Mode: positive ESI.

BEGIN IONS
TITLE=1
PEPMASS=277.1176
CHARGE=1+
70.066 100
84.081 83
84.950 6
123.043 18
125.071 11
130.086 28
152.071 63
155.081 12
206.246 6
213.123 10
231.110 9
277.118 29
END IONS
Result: Likely formula C14H16N2O4 ([M+H]+, ion C14H17N2O4+). A better scan would help confirm this. Observed at 41 s.
Chance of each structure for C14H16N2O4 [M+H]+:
- JS-3, O=C1NC(Cc2ccc(O)c(O)c2)C(=O)N2CCCC12 44%
- not listed 56%
Assigned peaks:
- 70.066 C4H8N+
- 84.081 C5H10N+ (loss of C9H7NO4)
- 123.043 C7H7O2+ (loss of C7H10N2O2)
- 125.071 C6H9N2O+ (loss of C8H8O3)
- 130.086 C6H12NO2+ (loss of C8H5NO2)
- 152.071 C8H10NO2+ (loss of C6H7NO2)
- 155.081 C7H11N2O2+ (loss of C7H6O2)
- 277.118 C14H17N2O4+ precursor

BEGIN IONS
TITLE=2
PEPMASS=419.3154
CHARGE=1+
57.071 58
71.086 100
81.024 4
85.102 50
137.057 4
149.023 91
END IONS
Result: Likely formula C26H42O4 ([M+H]+, ion C26H43O4+). Observed at 42 s.
Chance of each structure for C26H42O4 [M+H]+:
- Diisononyl phthalate, CC(C)CCCCCCOC(=O)c1ccccc1C(=O)OCCCCCCC(C)C 30%
- Bis(3,5,5-trimethylhexyl) phthalate, CC(CCOC(=O)c1ccccc1C(=O)OCCC(C)CC(C)(C)C)CC(C)(C)C 5%
- bis(2,4-dimethylheptyl) benzene-1,2-dicarboxylate, CCCC(C)CC(C)COC(=O)c1ccccc1C(=O)OCC(C)CC(C)CCC 3%
- not listed 62%
Assigned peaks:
- 57.071 C4H9+
- 71.086 C5H11+
- 85.102 C6H13+
- 149.023 C8H5O3+

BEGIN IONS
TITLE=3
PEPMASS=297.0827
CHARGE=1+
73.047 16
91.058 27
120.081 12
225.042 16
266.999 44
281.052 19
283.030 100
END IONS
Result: Probably not a sample metabolite as such: iron adduct ion, FeC10H25O4S+. Observed at 42 s.

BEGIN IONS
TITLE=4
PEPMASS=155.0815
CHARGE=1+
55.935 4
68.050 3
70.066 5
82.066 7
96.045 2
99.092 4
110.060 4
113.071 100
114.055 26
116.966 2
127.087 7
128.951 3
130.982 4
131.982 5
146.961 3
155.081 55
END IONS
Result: Likely formula C7H10N2O2 ([M+H]+, ion C7H11N2O2+). Observed at 45 s.
Assigned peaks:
- 70.066 C4H8N+ (loss of C3H3NO2)
- 82.066 C5H8N+ (loss of C2H3NO2)
- 113.071 C5H9N2O+ (loss of C2H2O)
- 114.055 C5H8NO2+ (loss of C2H3N)
- 127.087 C6H11N2O+ (loss of CO)
- 155.081 C7H11N2O2+ precursor

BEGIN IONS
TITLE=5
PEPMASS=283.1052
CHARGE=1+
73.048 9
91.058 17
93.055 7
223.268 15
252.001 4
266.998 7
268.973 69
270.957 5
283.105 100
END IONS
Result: Ion formula C14H16N2NaO3+; adduct and structure open. This ion alone may not settle the call. Some main peaks are unassigned, so the spectrum may be mixed. Observed at 47 s.

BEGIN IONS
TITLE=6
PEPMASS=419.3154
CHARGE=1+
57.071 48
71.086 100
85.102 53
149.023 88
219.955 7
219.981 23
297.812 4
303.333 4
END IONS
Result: Likely formula C26H42O4 ([M+H]+, ion C26H43O4+). Observed at 47 s.
Chance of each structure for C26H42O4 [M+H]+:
- Diisononyl phthalate, CC(C)CCCCCCOC(=O)c1ccccc1C(=O)OCCCCCCC(C)C 30%
- Bis(3,5,5-trimethylhexyl) phthalate, CC(CCOC(=O)c1ccccc1C(=O)OCCC(C)CC(C)(C)C)CC(C)(C)C 5%
- bis(2,4-dimethylheptyl) benzene-1,2-dicarboxylate, CCCC(C)CC(C)COC(=O)c1ccccc1C(=O)OCC(C)CC(C)CCC 3%
- not listed 62%
Assigned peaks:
- 57.071 C4H9+
- 71.086 C5H11+
- 85.102 C6H13+
- 149.023 C8H5O3+

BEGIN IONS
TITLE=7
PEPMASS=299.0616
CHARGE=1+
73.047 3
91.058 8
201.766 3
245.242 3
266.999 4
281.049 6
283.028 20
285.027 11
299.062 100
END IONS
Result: Reads as metal adduct ion. Observed at 51 s.

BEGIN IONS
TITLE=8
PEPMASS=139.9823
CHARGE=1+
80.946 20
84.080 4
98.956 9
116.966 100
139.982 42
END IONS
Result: Reads as inorganic or metal-containing ion. Observed at 52 s.

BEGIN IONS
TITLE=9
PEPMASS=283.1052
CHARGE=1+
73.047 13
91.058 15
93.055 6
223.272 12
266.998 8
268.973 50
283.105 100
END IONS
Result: Ion formula C14H16N2NaO3+; adduct and structure open. This ion alone may not settle the call. Observed at 52 s.

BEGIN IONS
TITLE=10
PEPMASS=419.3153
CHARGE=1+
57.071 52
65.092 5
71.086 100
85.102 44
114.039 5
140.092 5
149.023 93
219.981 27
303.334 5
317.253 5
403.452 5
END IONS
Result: Likely formula C26H42O4 ([M+H]+, ion C26H43O4+). Observed at 52 s.
Chance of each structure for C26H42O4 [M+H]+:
- Diisononyl phthalate, CC(C)CCCCCCOC(=O)c1ccccc1C(=O)OCCCCCCC(C)C 30%
- Bis(3,5,5-trimethylhexyl) phthalate, CC(CCOC(=O)c1ccccc1C(=O)OCCC(C)CC(C)(C)C)CC(C)(C)C 5%
- bis(2,4-dimethylheptyl) benzene-1,2-dicarboxylate, CCCC(C)CC(C)COC(=O)c1ccccc1C(=O)OCC(C)CC(C)CCC 3%
- not listed 62%
Assigned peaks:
- 57.071 C4H9+
- 71.086 C5H11+
- 85.102 C6H13+
- 149.023 C8H5O3+

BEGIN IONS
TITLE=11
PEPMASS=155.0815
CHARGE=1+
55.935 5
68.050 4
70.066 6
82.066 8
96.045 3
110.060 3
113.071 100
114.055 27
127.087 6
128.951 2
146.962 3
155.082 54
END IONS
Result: Likely formula C7H10N2O2 ([M+H]+, ion C7H11N2O2+). Observed at 53 s.
Assigned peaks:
- 70.066 C4H8N+ (loss of C3H3NO2)
- 82.066 C5H8N+ (loss of C2H3NO2)
- 113.071 C5H9N2O+ (loss of C2H2O)
- 114.055 C5H8NO2+ (loss of C2H3N)
- 127.087 C6H11N2O+ (loss of CO)
- 155.082 C7H11N2O2+ precursor

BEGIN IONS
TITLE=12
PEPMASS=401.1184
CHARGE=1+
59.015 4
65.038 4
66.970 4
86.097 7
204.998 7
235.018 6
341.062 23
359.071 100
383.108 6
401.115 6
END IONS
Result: Candidate ion formulas, none certain: C21H19FKN4O+ (85% of fragment height). Neutral losses: C3H6 to 359.071. Fragments with one fitting formula: 86.097 C5H12N+. Observed at 56 s.

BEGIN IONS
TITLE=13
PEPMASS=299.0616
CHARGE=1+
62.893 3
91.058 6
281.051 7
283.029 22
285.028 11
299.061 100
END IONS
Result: Reads as metal adduct ion. Observed at 57 s.

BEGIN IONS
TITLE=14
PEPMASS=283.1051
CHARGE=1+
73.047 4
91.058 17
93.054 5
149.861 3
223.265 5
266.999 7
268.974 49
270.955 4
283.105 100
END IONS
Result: Ion formula C14H16N2NaO3+; adduct and structure open. This ion alone may not settle the call. Observed at 57 s.

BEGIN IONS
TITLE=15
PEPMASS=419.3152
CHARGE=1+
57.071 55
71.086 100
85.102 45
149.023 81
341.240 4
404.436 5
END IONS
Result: Likely formula C26H42O4 ([M+H]+, ion C26H43O4+). Observed at 58 s.
Chance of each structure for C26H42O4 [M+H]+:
- Diisononyl phthalate, CC(C)CCCCCCOC(=O)c1ccccc1C(=O)OCCCCCCC(C)C 30%
- Bis(3,5,5-trimethylhexyl) phthalate, CC(CCOC(=O)c1ccccc1C(=O)OCCC(C)CC(C)(C)C)CC(C)(C)C 5%
- bis(2,4-dimethylheptyl) benzene-1,2-dicarboxylate, CCCC(C)CC(C)COC(=O)c1ccccc1C(=O)OCC(C)CC(C)CCC 3%
- not listed 62%
Assigned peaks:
- 57.071 C4H9+
- 71.086 C5H11+
- 85.102 C6H13+
- 149.023 C8H5O3+

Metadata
Organisms in the study include: Botrytis cinerea, Bacillus subtilis
Acquired on: Q Exactive HF
Sample: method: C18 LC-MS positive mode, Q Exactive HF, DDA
Project: Botrytis-Bacillus - Interaction
Keywords: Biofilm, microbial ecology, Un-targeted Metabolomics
